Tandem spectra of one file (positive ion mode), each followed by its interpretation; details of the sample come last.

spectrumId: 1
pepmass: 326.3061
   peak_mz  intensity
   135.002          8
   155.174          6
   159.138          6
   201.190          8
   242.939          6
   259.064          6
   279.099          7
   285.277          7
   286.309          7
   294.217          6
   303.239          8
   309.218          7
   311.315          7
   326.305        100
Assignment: Tentative composition C20H40NO2+. tR 12.4 min.

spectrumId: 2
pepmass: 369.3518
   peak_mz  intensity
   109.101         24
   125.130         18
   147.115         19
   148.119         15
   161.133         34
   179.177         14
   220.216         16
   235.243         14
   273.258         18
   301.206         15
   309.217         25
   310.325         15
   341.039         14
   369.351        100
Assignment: Tentative composition C27H45+. A better scan would help confirm this. Much of the strong signal is not assigned to this ion. tR 12.4 min.

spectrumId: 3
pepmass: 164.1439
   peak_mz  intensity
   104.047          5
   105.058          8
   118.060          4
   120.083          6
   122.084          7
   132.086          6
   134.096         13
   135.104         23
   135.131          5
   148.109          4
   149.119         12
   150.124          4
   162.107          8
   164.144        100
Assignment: Tentative composition C11H18N+. A better scan would help confirm this. tR 12.6 min.

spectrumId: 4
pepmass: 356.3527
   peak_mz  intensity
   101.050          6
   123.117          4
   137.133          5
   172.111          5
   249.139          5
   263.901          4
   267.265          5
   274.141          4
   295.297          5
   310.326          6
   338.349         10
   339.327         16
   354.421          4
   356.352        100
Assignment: Ion formula C22H46NO2+; adduct and structure open. tR 12.8 min.

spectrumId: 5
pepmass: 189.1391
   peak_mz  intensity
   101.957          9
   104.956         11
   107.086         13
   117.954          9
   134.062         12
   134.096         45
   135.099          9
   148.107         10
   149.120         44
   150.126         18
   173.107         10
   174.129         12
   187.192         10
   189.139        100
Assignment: Tentative composition C12H17N2+. (p = 0.64). tR 12.8 min.
Peak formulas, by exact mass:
  189.139 C12H17N2+ (precursor)
  173.107 C11H13N2+
  149.120 C10H15N+•
  134.096 C9H12N+
  107.086 C8H11+

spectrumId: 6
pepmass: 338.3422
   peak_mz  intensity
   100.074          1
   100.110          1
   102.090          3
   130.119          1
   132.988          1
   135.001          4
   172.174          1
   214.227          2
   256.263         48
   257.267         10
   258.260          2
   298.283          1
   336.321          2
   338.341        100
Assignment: Tentatively N-cyclohexylhexadecanamide, CCCCCCCCCCCCCCCC(=O)NC1CCCCC1 or a related isomer (C22H43NO, [M+H]+). (p = 0.68). tR 13.1 min.
Ranked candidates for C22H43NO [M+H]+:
  N-cyclohexylhexadecanamide, CCCCCCCCCCCCCCCC(=O)NC1CCCCC1 0.68
  not listed 0.32
Peak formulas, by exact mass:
  338.341 C22H44NO+ (precursor)
  256.263 C16H34NO+
  102.090 C5H12NO+

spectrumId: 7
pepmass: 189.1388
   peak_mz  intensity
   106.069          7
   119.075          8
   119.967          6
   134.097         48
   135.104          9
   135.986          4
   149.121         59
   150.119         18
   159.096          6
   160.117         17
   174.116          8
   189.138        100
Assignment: Ion formula C12H17N2+; adduct and structure open. tR 13.2 min.

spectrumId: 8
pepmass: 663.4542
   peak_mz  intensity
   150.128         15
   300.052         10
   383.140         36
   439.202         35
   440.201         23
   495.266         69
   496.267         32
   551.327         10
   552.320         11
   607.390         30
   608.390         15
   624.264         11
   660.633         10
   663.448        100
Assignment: Ion C42H64O4P+, likely [M+H]+ of C42H63O4P; structure open. (p = 0.73). tR 13.5 min.
Ranked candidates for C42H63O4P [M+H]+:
  Tris(2,4-di-tert-butylphenyl)phosphate, CC(C)(C)c1ccc(OP(=O)(Oc2ccc(C(C)(C)C)cc2C(C)(C)C)Oc2ccc(C(C)(C)C)cc2C(C)(C)C)c(C(C)(C)C)c1 0.21
  not listed 0.79
Peak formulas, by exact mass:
  663.448 C42H64O4P+ (precursor)
  607.390 C38H56O4P+
  551.327 C34H48O4P+
  495.266 C30H40O4P+
  439.202 C26H32O4P+
  383.140 C22H24O4P+
  300.052 C16H13O4P+•

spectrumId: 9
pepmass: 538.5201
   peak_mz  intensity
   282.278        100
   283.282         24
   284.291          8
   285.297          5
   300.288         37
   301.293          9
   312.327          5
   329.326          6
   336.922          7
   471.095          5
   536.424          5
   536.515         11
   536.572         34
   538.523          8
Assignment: A weak lead: Cer 34:1;O2, C34H67NO3, [M+H]+. (p = 0.55). tR 13.5 min.
Peak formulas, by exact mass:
  538.523 C34H68NO3+ (precursor)
  300.288 C18H38NO2+
  282.278 C18H36NO+

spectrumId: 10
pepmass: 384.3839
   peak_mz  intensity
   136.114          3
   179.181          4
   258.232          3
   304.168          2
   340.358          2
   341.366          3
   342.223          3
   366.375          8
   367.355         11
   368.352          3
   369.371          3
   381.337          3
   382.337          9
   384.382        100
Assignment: Ion formula C24H50NO2+; adduct and structure open. tR 13.5 min.

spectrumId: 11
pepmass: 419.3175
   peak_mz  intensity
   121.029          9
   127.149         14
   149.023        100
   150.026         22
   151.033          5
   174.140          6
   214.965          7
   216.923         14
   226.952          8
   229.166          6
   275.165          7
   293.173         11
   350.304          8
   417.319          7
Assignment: Ion C26H43O4+, likely [M+H]+ of C26H42O4; structure open. (p = 0.73). tR 13.6 min.
Ranked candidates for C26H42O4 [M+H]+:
  Octyl decyl phthalate, CCCCCCCCCCOC(=O)c1ccccc1C(=O)OCCCCCCCC 0.04
  2-O-dodecyl 1-O-hexyl benzene-1,2-dicarboxylate, CCCCCCCCCCCCOC(=O)c1ccccc1C(=O)OCCCCCC 0.04
  2-octadecoxycarbonylbenzoic acid, CCCCCCCCCCCCCCCCCCOC(=O)c1ccccc1C(=O)O 0.04
  not listed 0.88
Peak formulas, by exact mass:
  293.173 C17H25O4+
  149.023 C8H5O3+

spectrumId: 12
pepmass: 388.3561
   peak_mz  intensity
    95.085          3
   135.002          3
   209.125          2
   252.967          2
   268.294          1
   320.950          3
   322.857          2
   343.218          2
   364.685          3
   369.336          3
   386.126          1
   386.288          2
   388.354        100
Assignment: Ion formula C24H47NNaO+; adduct and structure open. This ion alone may not settle the call. tR 13.7 min.

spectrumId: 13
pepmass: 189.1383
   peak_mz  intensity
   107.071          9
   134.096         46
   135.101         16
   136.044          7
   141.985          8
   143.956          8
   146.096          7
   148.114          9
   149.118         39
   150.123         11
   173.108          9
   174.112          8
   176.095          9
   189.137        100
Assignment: Tentative composition C12H17N2+. A better scan would help confirm this. tR 13.8 min.

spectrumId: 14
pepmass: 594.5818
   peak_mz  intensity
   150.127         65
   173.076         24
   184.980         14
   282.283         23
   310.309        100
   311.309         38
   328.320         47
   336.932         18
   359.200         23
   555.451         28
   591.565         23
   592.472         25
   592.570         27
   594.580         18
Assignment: Tentative composition C38H76NO3+. Much of the strong signal is not assigned to this ion. tR 13.8 min.

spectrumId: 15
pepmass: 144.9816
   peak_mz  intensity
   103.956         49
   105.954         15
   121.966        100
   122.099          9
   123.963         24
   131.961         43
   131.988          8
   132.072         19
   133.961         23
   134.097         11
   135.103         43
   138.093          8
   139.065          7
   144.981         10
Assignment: Likely inorganic or metal-containing ion. (p = 0.80). tR 14.1 min.

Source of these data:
Organism: Actinomyces naeslundii
MS platform: maXis
Time: 72 h
Medium: SHI medium
Material: bacterial culture extract
Data set: Actinomyces naeslundi oral isolate
